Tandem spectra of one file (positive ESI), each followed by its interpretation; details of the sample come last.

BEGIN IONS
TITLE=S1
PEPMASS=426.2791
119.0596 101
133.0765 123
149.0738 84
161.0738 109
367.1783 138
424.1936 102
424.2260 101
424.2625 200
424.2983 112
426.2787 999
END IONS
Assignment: Formula: undetermined. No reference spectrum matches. RT = 33 s

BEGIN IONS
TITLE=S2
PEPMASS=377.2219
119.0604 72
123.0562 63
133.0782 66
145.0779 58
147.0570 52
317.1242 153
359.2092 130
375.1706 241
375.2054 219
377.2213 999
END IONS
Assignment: By mass alone: 119.0604 C7H7N2+. Formula: undetermined. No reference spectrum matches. RT = 46 s

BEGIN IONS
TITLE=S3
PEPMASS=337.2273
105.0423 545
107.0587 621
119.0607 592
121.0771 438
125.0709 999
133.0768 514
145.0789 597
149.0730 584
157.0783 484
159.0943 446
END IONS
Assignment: By mass alone: 125.0709 C6H9N2O+, 119.0607 C7H7N2+. Formula: undetermined. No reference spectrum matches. RT = 47 s

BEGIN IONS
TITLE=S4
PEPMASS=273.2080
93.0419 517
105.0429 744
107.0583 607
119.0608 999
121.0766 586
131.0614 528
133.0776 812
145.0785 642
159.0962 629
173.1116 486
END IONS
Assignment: By mass alone: 119.0608 C7H7N2+. Formula: undetermined. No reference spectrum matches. RT = 280 s

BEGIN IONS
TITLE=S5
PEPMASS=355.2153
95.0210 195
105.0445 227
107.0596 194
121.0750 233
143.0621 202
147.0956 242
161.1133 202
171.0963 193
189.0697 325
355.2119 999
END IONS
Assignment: By mass alone: 105.0445 C6H5N2+. Formula: undetermined. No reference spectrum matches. RT = 307 s

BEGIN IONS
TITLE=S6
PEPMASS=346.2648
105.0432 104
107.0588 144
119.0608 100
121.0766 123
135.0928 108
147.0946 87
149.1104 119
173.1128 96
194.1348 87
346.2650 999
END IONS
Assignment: By mass alone: 119.0608 C7H7N2+. Formula: undetermined. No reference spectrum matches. RT = 361 s

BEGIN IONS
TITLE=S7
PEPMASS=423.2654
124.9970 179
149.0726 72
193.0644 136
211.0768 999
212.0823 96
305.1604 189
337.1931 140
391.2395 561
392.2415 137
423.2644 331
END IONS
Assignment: Best ion formula, uncertain: C26H35N2O3+. RT = 406 s

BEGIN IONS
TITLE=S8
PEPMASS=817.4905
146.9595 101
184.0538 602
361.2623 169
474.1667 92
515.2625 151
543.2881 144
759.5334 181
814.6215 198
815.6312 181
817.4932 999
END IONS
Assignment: Formula: undetermined. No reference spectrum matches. RT = 526 s

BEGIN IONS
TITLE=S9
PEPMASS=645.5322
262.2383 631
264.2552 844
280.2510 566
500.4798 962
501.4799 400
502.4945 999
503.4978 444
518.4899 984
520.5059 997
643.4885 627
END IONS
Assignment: Formula: undetermined. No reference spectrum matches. RT = 583 s

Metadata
Organism: Sarcophyton trocheliophorum
Instrument: maXis
Sample: extract: dichloromethane-methanol (1:1); latitude and longitude as deposited: 7.08 N, 134.26 E; material: soft coral tissue, dried; method: C18 reverse phase, ESI positive, maXis
Dataset: Sarcophyton coral samples from Palau
Repository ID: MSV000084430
